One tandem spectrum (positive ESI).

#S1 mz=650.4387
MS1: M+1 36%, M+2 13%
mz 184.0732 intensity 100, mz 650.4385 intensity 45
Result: The ion is C33H65NO9P+. A better scan would help confirm this. Elutes at 5.0 min. Energy setting: 23.
Peaks: 184.0732 C5H15NO4P+; 650.4385 precursor

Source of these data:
Sample origin: Homo sapiens
Acquired on: Thermo Orbitrap Exploris 240
Preparation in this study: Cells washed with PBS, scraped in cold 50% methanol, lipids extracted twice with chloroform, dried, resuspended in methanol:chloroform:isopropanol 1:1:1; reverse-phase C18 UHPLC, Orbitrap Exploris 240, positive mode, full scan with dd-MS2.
Material: cultured fibroblast cells
Strain: HFF-hTERT fibroblasts
Treatment: HCMV infection (TB40/E-GFP)
Time: 48 hours post infection
Title: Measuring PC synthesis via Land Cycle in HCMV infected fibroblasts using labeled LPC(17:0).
